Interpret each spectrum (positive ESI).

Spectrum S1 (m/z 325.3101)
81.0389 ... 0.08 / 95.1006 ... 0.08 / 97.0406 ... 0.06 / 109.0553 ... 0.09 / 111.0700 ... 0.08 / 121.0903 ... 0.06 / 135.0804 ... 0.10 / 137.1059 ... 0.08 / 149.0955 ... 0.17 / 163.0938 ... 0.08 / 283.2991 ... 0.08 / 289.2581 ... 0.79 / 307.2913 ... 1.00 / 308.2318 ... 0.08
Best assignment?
Ion formula C21H41O2+; adduct and structure open. A better scan would help confirm this. Some main peaks are unassigned, so the spectrum may be mixed. Retention 2129 s.

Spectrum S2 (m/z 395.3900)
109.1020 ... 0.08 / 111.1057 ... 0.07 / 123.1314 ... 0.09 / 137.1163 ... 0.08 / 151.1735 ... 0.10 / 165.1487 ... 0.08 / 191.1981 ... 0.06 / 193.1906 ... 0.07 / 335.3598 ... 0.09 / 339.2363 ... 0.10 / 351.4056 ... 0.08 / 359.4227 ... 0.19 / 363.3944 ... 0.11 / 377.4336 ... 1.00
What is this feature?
Ion formula C26H51O2+; adduct and structure open. A better scan would help confirm this. Some main peaks are unassigned, so the spectrum may be mixed. Retention 2130 s.

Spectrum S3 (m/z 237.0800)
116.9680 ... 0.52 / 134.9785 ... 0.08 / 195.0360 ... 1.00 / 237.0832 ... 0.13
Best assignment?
Likely calcium adduct ion: CaC8H21O3S+. Retention 2135 s.

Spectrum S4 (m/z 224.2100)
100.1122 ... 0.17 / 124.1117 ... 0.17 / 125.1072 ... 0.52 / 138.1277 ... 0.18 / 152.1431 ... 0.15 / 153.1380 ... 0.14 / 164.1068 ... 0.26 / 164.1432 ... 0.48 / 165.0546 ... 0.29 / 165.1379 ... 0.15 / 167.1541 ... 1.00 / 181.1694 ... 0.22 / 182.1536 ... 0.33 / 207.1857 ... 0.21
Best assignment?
Tentative composition C13H26N3+. This spectrum alone may not be enough to confirm it. Retention 2136 s.
Peak formulas, by exact mass: 100.1122 C6H14N+; 124.1117 C8H14N+; 125.1072 C7H13N2+ loss of C6H13N; 138.1277 C9H16N+ loss of C4H10N2; 152.1431 C10H18N+ loss of C3H8N2; 153.1380 C9H17N2+ loss of C4H9N; 164.1432 C11H18N+ loss of C2H8N2; 165.1379 C10H17N2+ loss of C3H9N; 167.1541 C10H19N2+ loss of C3H7N; 181.1694 C11H21N2+ loss of C2H5N; 207.1857 C13H23N2+ loss of NH3

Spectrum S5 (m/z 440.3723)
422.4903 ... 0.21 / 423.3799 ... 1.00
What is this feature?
Tentative composition C26H50NO4+. A better scan would help confirm this. Some main peaks are unassigned, so the spectrum may be mixed. Retention 2138 s.

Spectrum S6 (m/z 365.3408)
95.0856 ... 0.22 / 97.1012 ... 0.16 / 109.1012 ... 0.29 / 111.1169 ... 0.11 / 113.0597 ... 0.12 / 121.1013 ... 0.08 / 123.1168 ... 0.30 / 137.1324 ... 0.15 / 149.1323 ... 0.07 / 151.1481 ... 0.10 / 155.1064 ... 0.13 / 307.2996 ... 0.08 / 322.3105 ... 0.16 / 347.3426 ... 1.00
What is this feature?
Ion C24H45O2+, likely [M+H]+ of C24H44O2; structure open. Retention 2138 s.
Peak formulas, by exact mass: 95.0856 C7H11+; 97.1012 C7H13+; 109.1012 C8H13+; 111.1169 C8H15+; 113.0597 C6H9O2+; 121.1013 C9H13+; 123.1168 C9H15+; 137.1324 C10H17+; 149.1323 C11H17+; 151.1481 C11H19+; 155.1064 C9H15O2+; 307.2996 C21H39O+ loss of C3H6O

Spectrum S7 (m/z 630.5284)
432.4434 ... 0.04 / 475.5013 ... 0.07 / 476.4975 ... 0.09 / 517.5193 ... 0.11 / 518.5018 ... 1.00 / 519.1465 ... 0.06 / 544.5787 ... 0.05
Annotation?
Reads as inorganic or metal-containing ion. A better scan would help confirm this. Retention 2141 s.

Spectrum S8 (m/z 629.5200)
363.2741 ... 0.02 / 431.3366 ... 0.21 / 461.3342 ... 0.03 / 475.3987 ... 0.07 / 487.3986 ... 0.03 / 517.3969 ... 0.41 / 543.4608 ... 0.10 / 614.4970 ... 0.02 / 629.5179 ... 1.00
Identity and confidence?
Reads as inorganic or metal-containing ion. A better scan would help confirm this. Retention 2141 s.

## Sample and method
Organism or sample type: Homo sapiens
Instrument: LTQ Orbitrap Velos
Study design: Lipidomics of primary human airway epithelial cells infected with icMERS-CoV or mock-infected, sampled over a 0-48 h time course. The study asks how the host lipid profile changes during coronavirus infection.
Material: primary human airway epithelial cells
Method: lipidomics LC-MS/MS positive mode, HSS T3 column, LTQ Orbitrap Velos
Time: 0 h
Treatment: mock infection
Study: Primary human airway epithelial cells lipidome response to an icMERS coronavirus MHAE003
